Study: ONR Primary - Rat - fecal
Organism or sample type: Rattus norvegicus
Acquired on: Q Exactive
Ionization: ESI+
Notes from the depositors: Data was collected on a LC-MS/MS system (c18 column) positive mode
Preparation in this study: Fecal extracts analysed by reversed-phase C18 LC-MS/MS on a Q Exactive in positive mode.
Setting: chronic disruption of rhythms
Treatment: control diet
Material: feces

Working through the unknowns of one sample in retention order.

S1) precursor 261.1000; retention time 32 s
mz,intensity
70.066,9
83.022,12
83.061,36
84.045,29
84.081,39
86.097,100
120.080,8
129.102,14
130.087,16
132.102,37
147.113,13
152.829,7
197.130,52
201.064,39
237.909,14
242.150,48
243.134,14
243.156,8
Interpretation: Low-mass fragments fit 147.113 C6H15N2O2+, 132.102 C6H14NO2+, 130.087 C6H12NO2+, 129.102 C6H13N2O+, 120.080 C8H10N+, 86.097 C5H12N+, 84.081 C5H10N+, 84.045 C4H6NO+, 83.061 C4H7N2+, 70.066 C4H8N+. Possible markers: 86.097 (leucine or isoleucine immonium), 84.081 (lysine or pipecolate immonium), 84.045 (glutamate or glutamine fragment). No confident formula. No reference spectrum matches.

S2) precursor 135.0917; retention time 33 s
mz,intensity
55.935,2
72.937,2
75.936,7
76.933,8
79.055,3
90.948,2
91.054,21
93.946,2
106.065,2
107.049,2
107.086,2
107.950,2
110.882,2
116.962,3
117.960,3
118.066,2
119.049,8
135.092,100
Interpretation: Composition C8H11N2+; not identified further.

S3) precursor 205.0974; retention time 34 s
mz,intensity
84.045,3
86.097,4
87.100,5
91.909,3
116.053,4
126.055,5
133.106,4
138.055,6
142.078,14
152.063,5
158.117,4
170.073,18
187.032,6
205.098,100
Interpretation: Tentative composition C11H13N2O2+. This scan alone may not settle the call.
